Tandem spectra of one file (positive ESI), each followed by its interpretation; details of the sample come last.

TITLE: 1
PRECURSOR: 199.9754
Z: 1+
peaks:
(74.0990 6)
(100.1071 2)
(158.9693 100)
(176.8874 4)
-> Reads as inorganic or metal-containing ion. A better scan would help confirm this. The spectrum may be mixed. Eluted at 834 s. CE 35.

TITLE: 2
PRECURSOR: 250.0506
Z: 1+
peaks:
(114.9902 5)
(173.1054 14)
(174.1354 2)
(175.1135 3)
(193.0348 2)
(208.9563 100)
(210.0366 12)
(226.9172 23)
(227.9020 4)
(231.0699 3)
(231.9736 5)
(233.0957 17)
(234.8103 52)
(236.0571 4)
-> Reads as inorganic or metal-containing ion. A better scan would help confirm this. Eluted at 836 s. CE 35.

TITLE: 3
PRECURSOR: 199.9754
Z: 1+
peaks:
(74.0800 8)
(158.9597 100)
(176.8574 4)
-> Reads as inorganic or metal-containing ion. A better scan would help confirm this. Eluted at 836 s. CE 35.

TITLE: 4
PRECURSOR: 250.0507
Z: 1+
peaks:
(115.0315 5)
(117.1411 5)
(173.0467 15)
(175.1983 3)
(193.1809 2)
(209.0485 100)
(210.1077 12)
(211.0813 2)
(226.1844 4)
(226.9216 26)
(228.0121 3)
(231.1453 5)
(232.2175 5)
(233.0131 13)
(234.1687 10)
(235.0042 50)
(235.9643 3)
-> Reads as inorganic or metal-containing ion. A better scan would help confirm this. Eluted at 838 s. CE 35.

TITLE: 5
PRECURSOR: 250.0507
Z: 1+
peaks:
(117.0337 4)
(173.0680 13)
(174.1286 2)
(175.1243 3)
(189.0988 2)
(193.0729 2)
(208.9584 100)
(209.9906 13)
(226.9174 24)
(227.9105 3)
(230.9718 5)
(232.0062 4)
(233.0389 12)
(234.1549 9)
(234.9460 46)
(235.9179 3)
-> Reads as inorganic or metal-containing ion. A better scan would help confirm this. Eluted at 841 s. CE 35.

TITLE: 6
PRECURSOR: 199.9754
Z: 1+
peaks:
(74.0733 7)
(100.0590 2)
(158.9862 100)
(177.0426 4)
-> Reads as inorganic or metal-containing ion. Eluted at 841 s. CE 35.

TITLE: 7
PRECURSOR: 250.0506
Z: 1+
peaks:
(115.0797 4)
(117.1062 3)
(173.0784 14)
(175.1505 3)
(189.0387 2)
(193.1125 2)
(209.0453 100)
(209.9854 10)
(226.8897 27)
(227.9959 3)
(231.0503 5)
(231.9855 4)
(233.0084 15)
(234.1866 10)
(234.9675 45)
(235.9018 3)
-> Reads as inorganic or metal-containing ion. A better scan would help confirm this. Eluted at 844 s. CE 35.

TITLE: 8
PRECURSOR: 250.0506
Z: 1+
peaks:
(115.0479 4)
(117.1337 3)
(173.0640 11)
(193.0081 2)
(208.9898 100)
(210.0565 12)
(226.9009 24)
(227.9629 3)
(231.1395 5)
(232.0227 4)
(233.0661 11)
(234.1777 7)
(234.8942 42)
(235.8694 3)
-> Reads as inorganic or metal-containing ion. A better scan would help confirm this. Eluted at 846 s. CE 35.

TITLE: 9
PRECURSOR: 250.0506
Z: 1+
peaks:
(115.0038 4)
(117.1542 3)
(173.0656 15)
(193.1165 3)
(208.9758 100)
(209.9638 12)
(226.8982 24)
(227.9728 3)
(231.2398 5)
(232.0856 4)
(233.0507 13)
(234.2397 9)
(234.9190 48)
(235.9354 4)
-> Reads as inorganic or metal-containing ion. A better scan would help confirm this. Eluted at 849 s. CE 35.

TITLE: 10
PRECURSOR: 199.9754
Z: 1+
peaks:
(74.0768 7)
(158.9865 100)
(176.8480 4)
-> Reads as inorganic or metal-containing ion. A better scan would help confirm this. The spectrum may be mixed. Eluted at 849 s. CE 35.

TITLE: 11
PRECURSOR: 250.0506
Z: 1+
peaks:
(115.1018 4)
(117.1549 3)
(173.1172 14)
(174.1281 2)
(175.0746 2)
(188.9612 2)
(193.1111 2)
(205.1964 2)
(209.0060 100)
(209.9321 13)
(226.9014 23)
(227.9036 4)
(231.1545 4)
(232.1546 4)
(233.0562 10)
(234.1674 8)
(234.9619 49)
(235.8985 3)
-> Reads as inorganic or metal-containing ion. A better scan would help confirm this. Eluted at 851 s. CE 35.

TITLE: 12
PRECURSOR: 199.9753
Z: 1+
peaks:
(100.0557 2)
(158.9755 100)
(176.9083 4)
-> Reads as inorganic or metal-containing ion. The spectrum may be mixed. Eluted at 852 s. CE 35.

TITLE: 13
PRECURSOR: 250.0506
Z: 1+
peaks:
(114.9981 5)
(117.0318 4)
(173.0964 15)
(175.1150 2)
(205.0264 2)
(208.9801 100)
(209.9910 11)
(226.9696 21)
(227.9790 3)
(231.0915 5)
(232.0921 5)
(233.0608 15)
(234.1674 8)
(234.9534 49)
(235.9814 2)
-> Reads as inorganic or metal-containing ion. A better scan would help confirm this. Eluted at 854 s. CE 35.

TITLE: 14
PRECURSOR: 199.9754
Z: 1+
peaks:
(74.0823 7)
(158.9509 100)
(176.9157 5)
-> Reads as inorganic or metal-containing ion. A better scan would help confirm this. The spectrum may be mixed. Eluted at 854 s. CE 35.

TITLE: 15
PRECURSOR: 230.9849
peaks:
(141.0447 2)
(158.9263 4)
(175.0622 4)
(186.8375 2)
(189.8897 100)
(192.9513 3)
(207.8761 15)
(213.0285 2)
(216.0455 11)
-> Reads as inorganic or metal-containing ion. Eluted at 855 s. CE 35.

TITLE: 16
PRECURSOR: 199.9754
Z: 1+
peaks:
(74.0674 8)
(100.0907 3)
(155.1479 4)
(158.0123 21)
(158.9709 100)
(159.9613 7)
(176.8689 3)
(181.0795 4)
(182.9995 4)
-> Reads as inorganic or metal-containing ion. A better scan would help confirm this. Eluted at 856 s. CE 35.

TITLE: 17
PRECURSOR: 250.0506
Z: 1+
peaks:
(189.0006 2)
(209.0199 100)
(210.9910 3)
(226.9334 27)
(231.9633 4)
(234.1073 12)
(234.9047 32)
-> Reads as inorganic or metal-containing ion. A better scan would help confirm this. Eluted at 857 s. CE 35.

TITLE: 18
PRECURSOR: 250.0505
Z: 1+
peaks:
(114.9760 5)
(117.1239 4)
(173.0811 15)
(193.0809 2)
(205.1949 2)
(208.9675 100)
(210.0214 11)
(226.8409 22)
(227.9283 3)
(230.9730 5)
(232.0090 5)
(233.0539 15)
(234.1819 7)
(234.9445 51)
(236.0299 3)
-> Reads as inorganic or metal-containing ion. A better scan would help confirm this. Eluted at 859 s. CE 35.

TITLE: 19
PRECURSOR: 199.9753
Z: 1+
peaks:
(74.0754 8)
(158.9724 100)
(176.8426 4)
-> Reads as inorganic or metal-containing ion. The spectrum may be mixed. Eluted at 859 s. CE 35.

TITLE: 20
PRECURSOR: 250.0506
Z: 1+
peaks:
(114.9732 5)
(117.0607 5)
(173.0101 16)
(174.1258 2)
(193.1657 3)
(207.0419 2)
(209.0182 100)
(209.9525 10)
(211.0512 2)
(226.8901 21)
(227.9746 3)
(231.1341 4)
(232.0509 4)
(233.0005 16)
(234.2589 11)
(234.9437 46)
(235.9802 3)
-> Reads as inorganic or metal-containing ion. A better scan would help confirm this. Eluted at 862 s. CE 35.

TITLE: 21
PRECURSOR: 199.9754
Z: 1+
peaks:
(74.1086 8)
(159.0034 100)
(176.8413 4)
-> Reads as inorganic or metal-containing ion. A better scan would help confirm this. The spectrum may be mixed. Eluted at 862 s. CE 35.

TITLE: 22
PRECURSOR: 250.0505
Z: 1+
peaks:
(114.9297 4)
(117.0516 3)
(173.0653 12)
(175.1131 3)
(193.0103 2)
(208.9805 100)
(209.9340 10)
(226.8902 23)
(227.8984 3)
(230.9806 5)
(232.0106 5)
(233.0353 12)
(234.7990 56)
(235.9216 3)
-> Reads as inorganic or metal-containing ion. A better scan would help confirm this. Eluted at 864 s. CE 35.

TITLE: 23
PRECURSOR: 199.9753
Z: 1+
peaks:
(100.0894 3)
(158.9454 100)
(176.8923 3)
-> Reads as inorganic or metal-containing ion. A better scan would help confirm this. The spectrum may be mixed. Eluted at 865 s. CE 35.

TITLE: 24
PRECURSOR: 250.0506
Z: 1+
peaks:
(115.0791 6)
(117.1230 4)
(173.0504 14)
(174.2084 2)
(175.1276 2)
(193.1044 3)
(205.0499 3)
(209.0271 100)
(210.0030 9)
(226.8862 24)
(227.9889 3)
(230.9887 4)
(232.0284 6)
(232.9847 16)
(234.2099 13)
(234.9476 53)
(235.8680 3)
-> Reads as inorganic or metal-containing ion. A better scan would help confirm this. Eluted at 867 s. CE 35.

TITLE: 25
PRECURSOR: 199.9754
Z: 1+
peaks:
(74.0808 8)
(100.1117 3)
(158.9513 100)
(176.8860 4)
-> Reads as inorganic or metal-containing ion. The spectrum may be mixed. Eluted at 867 s. CE 35.

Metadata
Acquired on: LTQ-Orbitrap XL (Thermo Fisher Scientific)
Sample metadata: blank injection
Data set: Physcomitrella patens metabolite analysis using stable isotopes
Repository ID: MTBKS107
